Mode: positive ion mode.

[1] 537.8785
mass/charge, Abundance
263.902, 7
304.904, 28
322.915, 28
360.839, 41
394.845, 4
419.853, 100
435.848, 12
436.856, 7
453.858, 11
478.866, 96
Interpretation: Likely inorganic or metal-containing ion. (p = 0.80). RT = 25.5 min

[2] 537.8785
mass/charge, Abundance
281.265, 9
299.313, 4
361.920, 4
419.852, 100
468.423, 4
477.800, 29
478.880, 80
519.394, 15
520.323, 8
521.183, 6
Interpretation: Likely inorganic or metal-containing ion. A better scan would help confirm this. (p = 0.78). RT = 25.5 min

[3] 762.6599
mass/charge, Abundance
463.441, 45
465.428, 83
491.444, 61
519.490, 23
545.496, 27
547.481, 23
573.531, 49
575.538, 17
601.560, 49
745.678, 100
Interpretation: Tentative composition C47H88NO6+. RT = 25.5 min

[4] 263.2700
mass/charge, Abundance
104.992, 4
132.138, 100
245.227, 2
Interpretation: Tentative composition C14H35N2O2+. (p = 0.74). RT = 25.6 min.
Peak formulas, by exact mass: 132.138 = C7H18NO+ loss of C7H17NO

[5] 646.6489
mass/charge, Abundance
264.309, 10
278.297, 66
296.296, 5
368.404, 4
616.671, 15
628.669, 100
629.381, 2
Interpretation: Tentative composition C43H84NO2+. A better scan would help confirm this. Some main peaks are unassigned, so the spectrum may be mixed. RT = 25.6 min

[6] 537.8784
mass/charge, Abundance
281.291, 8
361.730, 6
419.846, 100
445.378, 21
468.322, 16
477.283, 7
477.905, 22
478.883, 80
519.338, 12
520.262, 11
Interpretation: Likely inorganic or metal-containing ion. A better scan would help confirm this. (p = 0.78). RT = 25.6 min

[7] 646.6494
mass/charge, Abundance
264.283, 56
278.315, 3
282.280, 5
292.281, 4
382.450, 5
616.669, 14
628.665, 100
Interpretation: Tentative composition C43H84NO2+. A better scan would help confirm this. Some main peaks are unassigned, so the spectrum may be mixed. RT = 25.8 min

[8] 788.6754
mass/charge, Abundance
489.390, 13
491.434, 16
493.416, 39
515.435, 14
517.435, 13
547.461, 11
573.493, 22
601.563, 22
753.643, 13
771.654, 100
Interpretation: Tentative composition C49H90NO6+. RT = 25.8 min

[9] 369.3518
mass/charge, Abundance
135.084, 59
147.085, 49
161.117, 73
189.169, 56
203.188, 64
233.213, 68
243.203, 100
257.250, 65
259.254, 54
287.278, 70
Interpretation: Tentative composition C27H45+. A better scan would help confirm this. Some main peaks are unassigned, so the spectrum may be mixed. RT = 25.8 min

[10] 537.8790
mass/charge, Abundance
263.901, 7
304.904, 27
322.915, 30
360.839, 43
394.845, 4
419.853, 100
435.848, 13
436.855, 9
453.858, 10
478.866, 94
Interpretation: Likely inorganic or metal-containing ion. (p = 0.80). RT = 25.8 min

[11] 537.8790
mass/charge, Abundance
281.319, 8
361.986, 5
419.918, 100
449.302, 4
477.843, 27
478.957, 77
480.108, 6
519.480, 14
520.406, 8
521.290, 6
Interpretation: Likely inorganic or metal-containing ion. (p = 0.80). RT = 25.8 min

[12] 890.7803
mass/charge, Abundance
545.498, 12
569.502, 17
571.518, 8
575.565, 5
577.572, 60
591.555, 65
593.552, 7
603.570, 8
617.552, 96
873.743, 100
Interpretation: Tentative composition C55H104NO7+. A better scan would help confirm this. RT = 25.9 min

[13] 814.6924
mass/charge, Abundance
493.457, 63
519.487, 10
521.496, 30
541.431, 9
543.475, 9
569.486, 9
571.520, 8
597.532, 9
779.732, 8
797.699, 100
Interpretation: Tentative composition C51H92NO6+. A better scan would help confirm this. Some main peaks are unassigned, so the spectrum may be mixed. RT = 25.9 min

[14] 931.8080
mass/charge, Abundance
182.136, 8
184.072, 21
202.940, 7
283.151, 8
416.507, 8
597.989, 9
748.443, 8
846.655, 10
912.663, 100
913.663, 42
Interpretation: The ion is C57H107N2O7+. Another ion of the same compound would help confirm this. RT = 26.0 min

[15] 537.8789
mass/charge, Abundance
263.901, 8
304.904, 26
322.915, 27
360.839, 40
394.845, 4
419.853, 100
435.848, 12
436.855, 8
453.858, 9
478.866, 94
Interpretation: Likely inorganic or metal-containing ion. (p = 0.80). RT = 26.0 min

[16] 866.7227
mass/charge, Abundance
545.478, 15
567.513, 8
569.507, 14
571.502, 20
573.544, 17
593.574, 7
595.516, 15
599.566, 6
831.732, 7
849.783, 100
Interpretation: Tentative composition C55H96NO6+. Some main peaks are unassigned, so the spectrum may be mixed. RT = 26.1 min

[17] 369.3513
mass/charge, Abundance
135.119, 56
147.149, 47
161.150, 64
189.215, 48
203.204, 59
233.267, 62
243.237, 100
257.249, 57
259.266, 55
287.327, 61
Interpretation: The ion is C27H45+. A better scan would help confirm this. Some main peaks are unassigned, so the spectrum may be mixed. RT = 26.1 min

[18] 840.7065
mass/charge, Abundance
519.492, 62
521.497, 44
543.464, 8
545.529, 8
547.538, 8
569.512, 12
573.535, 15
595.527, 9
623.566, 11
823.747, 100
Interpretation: Tentative composition C53H94NO6+. Class: Glycerolipids. (p = 0.85). RT = 26.1 min.
Peak formulas, by exact mass: 519.492 = C38H63+; 521.497 = C37H63N+•; 545.529 = C37H69O2+; 569.512 = C35H69O5+; 595.527 = C37H71O5+; 623.566 = C42H73NO2+•

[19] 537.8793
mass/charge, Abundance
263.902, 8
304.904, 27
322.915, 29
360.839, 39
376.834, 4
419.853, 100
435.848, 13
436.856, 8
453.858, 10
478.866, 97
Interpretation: Likely inorganic or metal-containing ion. (p = 0.80). RT = 26.1 min

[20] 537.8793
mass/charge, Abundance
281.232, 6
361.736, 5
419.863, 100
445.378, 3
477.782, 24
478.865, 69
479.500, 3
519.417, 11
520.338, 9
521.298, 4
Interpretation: Likely inorganic or metal-containing ion. (p = 0.65). RT = 26.2 min

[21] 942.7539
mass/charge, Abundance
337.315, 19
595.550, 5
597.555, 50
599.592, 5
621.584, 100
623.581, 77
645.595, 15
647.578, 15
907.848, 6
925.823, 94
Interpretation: Tentative composition C61H100NO6+. A better scan would help confirm this. RT = 26.2 min

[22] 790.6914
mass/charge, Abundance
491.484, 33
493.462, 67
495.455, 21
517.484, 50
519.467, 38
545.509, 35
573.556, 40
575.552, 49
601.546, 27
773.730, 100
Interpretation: The ion is C49H92NO6+. A better scan would help confirm this. RT = 26.2 min

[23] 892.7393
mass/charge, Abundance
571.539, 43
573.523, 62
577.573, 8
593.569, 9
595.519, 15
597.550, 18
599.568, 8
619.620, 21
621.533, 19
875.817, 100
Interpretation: Tentative composition C57H98NO6+. RT = 26.2 min

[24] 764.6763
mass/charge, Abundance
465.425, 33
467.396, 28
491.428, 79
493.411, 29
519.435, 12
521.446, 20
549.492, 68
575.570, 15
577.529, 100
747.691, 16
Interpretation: Tentative composition C47H90NO6+. RT = 26.3 min

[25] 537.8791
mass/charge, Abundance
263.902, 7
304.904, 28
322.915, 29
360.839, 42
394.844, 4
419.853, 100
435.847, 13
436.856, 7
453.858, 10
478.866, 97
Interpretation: Likely inorganic or metal-containing ion. (p = 0.80). RT = 26.3 min

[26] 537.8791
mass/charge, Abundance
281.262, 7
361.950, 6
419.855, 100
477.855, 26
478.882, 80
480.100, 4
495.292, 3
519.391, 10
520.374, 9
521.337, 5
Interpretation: Likely inorganic or metal-containing ion. A better scan would help confirm this. (p = 0.78). RT = 26.3 min

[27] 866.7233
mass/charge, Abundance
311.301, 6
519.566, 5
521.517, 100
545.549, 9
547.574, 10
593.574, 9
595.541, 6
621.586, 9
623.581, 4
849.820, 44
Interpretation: Tentative composition C55H96NO6+. Class: Glycerolipids. (p = 0.77). RT = 26.3 min

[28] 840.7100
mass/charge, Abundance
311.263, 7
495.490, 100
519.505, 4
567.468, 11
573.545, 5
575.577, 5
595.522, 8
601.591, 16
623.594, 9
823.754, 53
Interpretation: Tentative composition C53H94NO6+. RT = 26.3 min.
Peak formulas, by exact mass: 495.490 = C36H63+; 573.545 = C35H73O5+; 575.577 = C39H75O2+; 601.591 = C41H77O2+

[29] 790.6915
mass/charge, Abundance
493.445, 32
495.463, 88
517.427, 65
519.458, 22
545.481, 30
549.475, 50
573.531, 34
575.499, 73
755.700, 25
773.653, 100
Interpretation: Tentative composition C49H92NO6+. RT = 26.4 min

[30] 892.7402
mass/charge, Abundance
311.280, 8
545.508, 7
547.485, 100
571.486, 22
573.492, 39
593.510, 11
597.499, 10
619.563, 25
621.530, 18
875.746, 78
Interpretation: Tentative composition C57H98NO6+. A better scan would help confirm this. (p = 0.71). RT = 26.4 min.
Peak formulas, by exact mass: 545.508 = C40H65+; 547.485 = C39H63O+; 571.486 = C41H63O+; 573.492 = C40H63NO+•; 619.563 = C40H75O4+; 621.530 = C38H71NO5+•

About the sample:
Organism: Homo sapiens
MS platform: LTQ Velos ETD
Preparation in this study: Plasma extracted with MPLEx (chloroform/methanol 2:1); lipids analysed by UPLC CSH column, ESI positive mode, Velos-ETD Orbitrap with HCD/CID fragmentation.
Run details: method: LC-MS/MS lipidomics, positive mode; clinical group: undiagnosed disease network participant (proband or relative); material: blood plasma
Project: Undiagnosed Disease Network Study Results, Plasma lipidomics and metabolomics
